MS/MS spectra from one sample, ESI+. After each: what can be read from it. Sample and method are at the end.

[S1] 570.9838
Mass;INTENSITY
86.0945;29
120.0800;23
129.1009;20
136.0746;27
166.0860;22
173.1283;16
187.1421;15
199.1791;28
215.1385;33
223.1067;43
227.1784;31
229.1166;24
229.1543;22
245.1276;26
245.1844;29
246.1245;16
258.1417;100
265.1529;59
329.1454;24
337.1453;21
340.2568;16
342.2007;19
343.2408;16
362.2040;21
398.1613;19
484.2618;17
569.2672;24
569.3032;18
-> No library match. Formula: undetermined. By mass alone: 173.1283 C8H17N2O2+, 166.0860 C9H12NO2+, 120.0800 C8H10N+. Possible markers: 120.0800 (phenylalanine immonium). Observed at 4.3 min.

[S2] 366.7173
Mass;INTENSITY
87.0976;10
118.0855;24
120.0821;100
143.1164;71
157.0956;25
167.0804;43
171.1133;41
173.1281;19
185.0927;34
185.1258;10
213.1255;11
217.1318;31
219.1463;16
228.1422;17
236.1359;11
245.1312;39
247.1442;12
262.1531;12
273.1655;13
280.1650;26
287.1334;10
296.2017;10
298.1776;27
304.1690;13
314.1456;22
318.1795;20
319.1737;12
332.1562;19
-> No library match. Formula: undetermined. By mass alone: 118.0855 C5H12NO2+. Observed at 4.2 min.

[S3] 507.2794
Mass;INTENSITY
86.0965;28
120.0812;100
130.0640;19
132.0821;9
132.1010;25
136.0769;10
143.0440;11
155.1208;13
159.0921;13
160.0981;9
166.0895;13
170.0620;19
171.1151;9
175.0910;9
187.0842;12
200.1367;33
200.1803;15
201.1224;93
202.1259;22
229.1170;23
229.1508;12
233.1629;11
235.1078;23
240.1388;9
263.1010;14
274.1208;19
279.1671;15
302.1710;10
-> Best ion formula, uncertain: C25H39N4O7+. Estimated probability 0.77. Observed at 4.2 min.
Fragment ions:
- m/z 86.0965 C5H12N+
- m/z 120.0812 C8H10N+
- m/z 130.0640 C9H8N+
- m/z 132.1010 C6H14NO2+
- m/z 143.0440 C5H7N2O3+
- m/z 159.0921 C10H11N2+
- m/z 201.1224 C9H17N2O3+
- m/z 229.1170 C10H17N2O4+
- m/z 235.1078 C12H15N2O3+
- m/z 263.1010 C13H15N2O4+

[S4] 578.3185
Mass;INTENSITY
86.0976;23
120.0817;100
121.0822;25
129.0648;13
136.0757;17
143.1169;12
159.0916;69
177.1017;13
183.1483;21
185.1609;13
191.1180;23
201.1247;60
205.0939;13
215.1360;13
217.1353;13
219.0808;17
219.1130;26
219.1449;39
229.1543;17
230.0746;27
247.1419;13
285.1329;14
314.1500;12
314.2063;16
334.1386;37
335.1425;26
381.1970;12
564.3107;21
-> Best ion formula, uncertain: C28H44N5O8+. The call may need more than this one scan. Estimated probability 0.57. Observed at 4.3 min.
Fragment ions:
- m/z 129.0648 C5H9N2O2+
- m/z 136.0757 C8H10NO+
- m/z 143.1169 C7H15N2O+
- m/z 159.0916 C10H11N2+
- m/z 177.1017 C10H13N2O+
- m/z 183.1483 C10H19N2O+
- m/z 191.1180 C11H15N2O+
- m/z 201.1247 C12H15N3+•
- m/z 219.1130 C12H15N2O2+
- m/z 219.1449 C8H19N4O3+
- m/z 229.1543 C11H21N2O3+
- m/z 247.1419 C12H17N5O+•
- m/z 314.1500 C19H22O4+•
- m/z 314.2063 C15H28N3O4+
- m/z 334.1386 C16H20N3O5+
- m/z 335.1425 C11H21N5O7+•
- m/z 381.1970 C14H29N4O8+ (loss of C14H15N)

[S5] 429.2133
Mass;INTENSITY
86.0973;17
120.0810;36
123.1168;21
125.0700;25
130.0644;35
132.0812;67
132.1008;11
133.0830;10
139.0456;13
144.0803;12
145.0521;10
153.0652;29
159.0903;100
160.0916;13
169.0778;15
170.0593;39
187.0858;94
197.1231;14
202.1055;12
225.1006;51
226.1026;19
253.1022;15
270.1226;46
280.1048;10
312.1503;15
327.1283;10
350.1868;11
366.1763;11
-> Best ion formula, uncertain: C23H25N8O+. Estimated probability 0.53. Observed at 4.3 min.
Fragment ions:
- m/z 120.0810 C8H10N+
- m/z 123.1168 C9H15+
- m/z 125.0700 C6H9N2O+
- m/z 130.0644 C9H8N+
- m/z 132.0812 C9H10N+
- m/z 144.0803 C10H10N+
- m/z 145.0521 C9H7NO+•
- m/z 159.0903 C10H11N2+
- m/z 170.0593 C11H8NO+
- m/z 187.0858 C11H11N2O+
- m/z 225.1006 C14H13N2O+

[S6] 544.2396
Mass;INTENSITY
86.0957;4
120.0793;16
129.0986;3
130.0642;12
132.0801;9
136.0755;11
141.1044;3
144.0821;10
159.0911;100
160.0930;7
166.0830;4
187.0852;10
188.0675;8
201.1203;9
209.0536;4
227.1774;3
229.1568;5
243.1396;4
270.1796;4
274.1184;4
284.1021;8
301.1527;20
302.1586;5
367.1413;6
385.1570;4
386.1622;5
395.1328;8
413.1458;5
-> Likely formula C26H33N5O8 ([M+H]+, ion C26H34N5O8+). Estimated probability 0.74. Observed at 4.2 min.
Fragment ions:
- m/z 130.0642 C9H8N+
- m/z 132.0801 C9H10N+
- m/z 136.0755 C8H10NO+
- m/z 159.0911 C10H11N2+
- m/z 187.0852 C11H11N2O+
- m/z 270.1796 C13H24N3O3+
- m/z 284.1021 C15H14N3O3+
- m/z 395.1328 C20H19N4O5+ (loss of C6H15NO3)

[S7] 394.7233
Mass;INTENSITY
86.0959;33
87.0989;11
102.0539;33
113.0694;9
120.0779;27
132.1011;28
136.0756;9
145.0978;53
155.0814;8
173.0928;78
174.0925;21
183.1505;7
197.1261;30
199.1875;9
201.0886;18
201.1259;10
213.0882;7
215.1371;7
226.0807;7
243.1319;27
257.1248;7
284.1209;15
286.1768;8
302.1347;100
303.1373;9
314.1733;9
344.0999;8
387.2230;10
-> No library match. Formula: undetermined. By mass alone: 155.0814 C7H11N2O2+, 136.0756 C8H10NO+, 132.1011 C6H14NO2+, 86.0959 C5H12N+. Possible markers: 86.0959 (leucine or isoleucine immonium). Observed at 4.2 min.

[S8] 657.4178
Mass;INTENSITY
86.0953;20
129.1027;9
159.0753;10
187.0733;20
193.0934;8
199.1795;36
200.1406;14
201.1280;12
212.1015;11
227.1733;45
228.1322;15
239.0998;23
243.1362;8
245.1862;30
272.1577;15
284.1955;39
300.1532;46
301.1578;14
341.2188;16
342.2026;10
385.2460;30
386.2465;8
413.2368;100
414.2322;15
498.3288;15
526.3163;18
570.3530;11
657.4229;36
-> Likely formula C31H56N6O9 ([M+H]+, ion C31H57N6O9+). Estimated probability 0.88. Observed at 4.4 min.
Fragment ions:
- m/z 86.0953 C5H12N+
- m/z 129.1027 C6H13N2O+
- m/z 159.0753 C6H11N2O3+
- m/z 187.0733 C10H9N3O+•
- m/z 193.0934 C5H13N4O4+
- m/z 199.1795 C11H23N2O+
- m/z 212.1015 C9H14N3O3+
- m/z 228.1322 C8H16N6O2+•
- m/z 272.1577 C10H20N6O3+•
- m/z 284.1955 C14H26N3O3+
- m/z 300.1532 C11H20N6O4+•
- m/z 342.2026 C18H30O6+•
- m/z 413.2368 C19H33N4O6+
- m/z 414.2322 C18H32N5O6+
- m/z 498.3288 C26H46N2O7+•
- m/z 657.4229 C31H57N6O9+ (precursor)

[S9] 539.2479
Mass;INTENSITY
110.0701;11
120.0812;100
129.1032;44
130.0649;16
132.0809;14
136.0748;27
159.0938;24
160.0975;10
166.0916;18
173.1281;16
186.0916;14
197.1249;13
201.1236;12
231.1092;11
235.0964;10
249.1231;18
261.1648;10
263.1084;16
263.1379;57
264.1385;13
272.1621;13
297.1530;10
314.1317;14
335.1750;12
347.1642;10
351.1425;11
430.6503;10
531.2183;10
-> Best ion formula, uncertain: C28H35N4O7+. A better scan would help confirm this. Estimated probability 0.78. Observed at 4.3 min.
Fragment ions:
- m/z 110.0701 C5H8N3+
- m/z 120.0812 C8H10N+
- m/z 130.0649 C9H8N+
- m/z 132.0809 C9H10N+
- m/z 136.0748 C8H10NO+
- m/z 173.1281 C8H17N2O2+
- m/z 186.0916 C12H12NO+
- m/z 201.1236 C9H17N2O3+
- m/z 249.1231 C13H17N2O3+
- m/z 263.1379 C14H19N2O3+
- m/z 272.1621 C15H20N4O+•
- m/z 335.1750 C21H23N2O2+
- m/z 347.1642 C23H23O3+ (loss of C5H12N4O4)
- m/z 351.1425 C18H23O7+ (loss of C10H12N4)

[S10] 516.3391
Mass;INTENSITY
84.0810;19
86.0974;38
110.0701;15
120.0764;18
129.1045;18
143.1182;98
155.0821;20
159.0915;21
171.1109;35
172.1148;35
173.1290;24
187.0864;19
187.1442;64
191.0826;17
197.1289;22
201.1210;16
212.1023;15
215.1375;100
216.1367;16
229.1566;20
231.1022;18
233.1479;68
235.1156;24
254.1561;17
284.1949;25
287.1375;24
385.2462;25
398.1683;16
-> Likely formula C24H45N5O7 ([M+H]+, ion C24H46N5O7+). A better scan would help confirm this. Estimated probability 0.84. Observed at 4.1 min.
Fragment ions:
- m/z 84.0810 C5H10N+
- m/z 110.0701 C5H8N3+
- m/z 120.0764 C3H10N3O2+
- m/z 143.1182 C7H15N2O+
- m/z 159.0915 C10H11N2+
- m/z 187.0864 C11H11N2O+
- m/z 187.1442 C9H19N2O2+
- m/z 212.1023 C9H14N3O3+
- m/z 215.1375 C10H19N2O3+
- m/z 216.1367 C14H18NO+
- m/z 229.1566 C14H19N3+•
- m/z 233.1479 C10H21N2O4+

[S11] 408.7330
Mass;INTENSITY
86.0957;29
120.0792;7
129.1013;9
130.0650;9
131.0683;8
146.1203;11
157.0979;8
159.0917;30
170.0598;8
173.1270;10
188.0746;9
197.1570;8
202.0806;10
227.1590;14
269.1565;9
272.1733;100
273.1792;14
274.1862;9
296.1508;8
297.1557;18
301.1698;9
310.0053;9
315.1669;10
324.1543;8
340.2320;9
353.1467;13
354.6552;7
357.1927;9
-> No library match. Formula: undetermined. By mass alone: 159.0917 C10H11N2+, 130.0650 C9H8N+, 86.0957 C5H12N+. Possible markers: 159.0917 (tryptophan immonium), 86.0957 (leucine or isoleucine immonium). Observed at 4.3 min.

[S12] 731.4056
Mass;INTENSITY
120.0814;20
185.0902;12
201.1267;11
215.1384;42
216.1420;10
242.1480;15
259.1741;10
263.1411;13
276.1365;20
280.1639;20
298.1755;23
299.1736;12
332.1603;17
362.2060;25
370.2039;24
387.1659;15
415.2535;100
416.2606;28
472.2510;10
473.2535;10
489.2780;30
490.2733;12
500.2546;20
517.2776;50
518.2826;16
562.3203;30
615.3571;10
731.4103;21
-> Best ion formula, uncertain: C35H55N8O9+. A better scan would help confirm this. Estimated probability 0.71. Observed at 4.2 min.
Fragment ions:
- m/z 185.0902 C6H11N5O2+•
- m/z 201.1267 C14H17O+
- m/z 215.1384 C10H19N2O3+
- m/z 242.1480 C9H18N6O2+•
- m/z 263.1411 C17H17N3+•
- m/z 276.1365 C19H18NO+
- m/z 280.1639 C14H22N3O3+
- m/z 298.1755 C14H24N3O4+
- m/z 299.1736 C18H23N2O2+
- m/z 362.2060 C19H28N3O4+
- m/z 370.2039 C11H28N7O7+
- m/z 415.2535 C19H35N4O6+
- m/z 416.2606 C17H34N7O5+
- m/z 473.2535 C30H35NO4+•
- m/z 517.2776 C29H41O8+
- m/z 731.4103 C35H55N8O9+ (precursor)

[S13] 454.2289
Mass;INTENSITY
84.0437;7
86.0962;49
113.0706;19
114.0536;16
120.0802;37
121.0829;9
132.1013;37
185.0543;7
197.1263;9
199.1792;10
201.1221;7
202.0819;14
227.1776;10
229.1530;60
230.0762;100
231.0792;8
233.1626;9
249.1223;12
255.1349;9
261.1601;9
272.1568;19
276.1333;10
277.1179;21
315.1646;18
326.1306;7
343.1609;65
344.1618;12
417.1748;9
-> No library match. Formula: undetermined. By mass alone: 132.1013 C6H14NO2+, 120.0802 C8H10N+, 113.0706 C5H9N2O+, 86.0962 C5H12N+, 84.0437 C4H6NO+. Possible markers: 120.0802 (phenylalanine immonium), 86.0962 (leucine or isoleucine immonium). Observed at 4.1 min.

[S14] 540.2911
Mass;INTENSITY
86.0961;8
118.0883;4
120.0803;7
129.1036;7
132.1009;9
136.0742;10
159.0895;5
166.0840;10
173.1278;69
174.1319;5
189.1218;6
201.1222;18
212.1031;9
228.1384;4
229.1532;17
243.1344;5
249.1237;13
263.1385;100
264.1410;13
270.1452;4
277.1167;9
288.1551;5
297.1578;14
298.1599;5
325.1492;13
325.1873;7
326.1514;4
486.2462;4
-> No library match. Formula: undetermined. By mass alone: 173.1278 C8H17N2O2+, 120.0803 C8H10N+, 86.0961 C5H12N+. Observed at 4.2 min.

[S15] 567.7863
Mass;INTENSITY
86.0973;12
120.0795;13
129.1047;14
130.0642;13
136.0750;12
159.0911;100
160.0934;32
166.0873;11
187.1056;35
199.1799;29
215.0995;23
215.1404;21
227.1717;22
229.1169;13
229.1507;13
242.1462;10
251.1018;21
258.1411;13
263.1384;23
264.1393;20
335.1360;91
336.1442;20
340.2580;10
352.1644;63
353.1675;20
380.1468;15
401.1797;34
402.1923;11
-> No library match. Formula: undetermined. By mass alone: 159.0911 C10H11N2+, 136.0750 C8H10NO+, 130.0642 C9H8N+. Possible markers: 159.0911 (tryptophan immonium). Observed at 4.3 min.

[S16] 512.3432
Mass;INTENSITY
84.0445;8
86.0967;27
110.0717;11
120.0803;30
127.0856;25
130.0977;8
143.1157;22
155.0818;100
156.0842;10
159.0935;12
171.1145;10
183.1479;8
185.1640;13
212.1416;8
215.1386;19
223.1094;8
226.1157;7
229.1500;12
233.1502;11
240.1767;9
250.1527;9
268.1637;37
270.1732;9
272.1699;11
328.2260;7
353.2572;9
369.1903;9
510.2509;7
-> Best ion formula, uncertain: C25H46N5O6+. Estimated probability 0.53. Observed at 4.1 min.
Fragment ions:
- m/z 84.0445 C4H6NO+
- m/z 86.0967 C5H12N+
- m/z 110.0717 C5H8N3+
- m/z 120.0803 C8H10N+
- m/z 127.0856 C6H11N2O+
- m/z 130.0977 C5H12N3O+
- m/z 155.0818 C7H11N2O2+
- m/z 183.1479 C10H19N2O+
- m/z 185.1640 C10H21N2O+
- m/z 215.1386 C10H19N2O3+
- m/z 268.1637 C13H22N3O3+
- m/z 272.1699 C11H22N5O3+
- m/z 353.2572 C23H33N2O+ (loss of C2H13N3O5)

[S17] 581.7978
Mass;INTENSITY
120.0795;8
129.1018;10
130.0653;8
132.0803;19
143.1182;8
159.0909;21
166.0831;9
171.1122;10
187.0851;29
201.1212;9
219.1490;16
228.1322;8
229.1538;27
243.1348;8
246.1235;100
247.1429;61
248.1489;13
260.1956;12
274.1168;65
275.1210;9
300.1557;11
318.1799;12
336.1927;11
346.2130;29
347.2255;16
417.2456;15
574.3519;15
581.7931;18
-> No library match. Formula: undetermined. By mass alone: 171.1122 C8H15N2O2+, 159.0909 C10H11N2+, 132.0803 C9H10N+, 129.1018 C6H13N2O+. Possible markers: 159.0909 (tryptophan immonium). Observed at 4.2 min.

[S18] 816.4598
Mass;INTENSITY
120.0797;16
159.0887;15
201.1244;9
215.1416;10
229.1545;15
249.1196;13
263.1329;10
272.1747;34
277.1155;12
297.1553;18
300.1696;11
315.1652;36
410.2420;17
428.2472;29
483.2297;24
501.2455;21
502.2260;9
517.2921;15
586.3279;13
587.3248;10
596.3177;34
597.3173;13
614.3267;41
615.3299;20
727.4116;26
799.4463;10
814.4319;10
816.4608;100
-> Best ion formula, uncertain: C39H62N9O10+. Estimated probability 0.52. Observed at 4.2 min.
Fragment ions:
- m/z 120.0797 C8H10N+
- m/z 215.1416 C15H19O+
- m/z 229.1545 C11H21N2O3+
- m/z 249.1196 C9H13N8O+
- m/z 272.1747 C16H22N3O+
- m/z 277.1155 C10H13N8O2+
- m/z 300.1696 C17H22N3O2+
- m/z 315.1652 C13H23N4O5+
- m/z 410.2420 C24H32N3O3+
- m/z 428.2472 C18H38NO10+
- m/z 483.2297 C19H31N8O7+
- m/z 586.3279 C24H44N9O8+
- m/z 587.3248 C25H45N7O9+•
- m/z 614.3267 C30H44N7O7+
- m/z 727.4116 C36H55N8O8+ (loss of C3H7NO2)
- m/z 816.4608 C39H62N9O10+ (precursor)

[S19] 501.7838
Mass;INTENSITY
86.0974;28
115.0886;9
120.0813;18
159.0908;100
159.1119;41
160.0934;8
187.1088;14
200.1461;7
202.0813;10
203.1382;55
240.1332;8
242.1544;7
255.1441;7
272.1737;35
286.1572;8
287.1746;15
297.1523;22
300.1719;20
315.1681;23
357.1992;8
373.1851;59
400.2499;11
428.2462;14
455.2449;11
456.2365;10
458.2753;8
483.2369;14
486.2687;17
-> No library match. Formula: undetermined. By mass alone: 159.1119 C7H15N2O2+, 159.0908 C10H11N2+. Possible markers: 159.0908 (tryptophan immonium). Observed at 4.4 min.

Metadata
Species: Homo sapiens
Mass spectrometer: maXis
Extract: ethyl acetate and methanol
Method: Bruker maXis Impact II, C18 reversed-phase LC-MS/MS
Material: sputum
Clinical group: cystic fibrosis
Data set: Longitudinal CF Sputum Samples
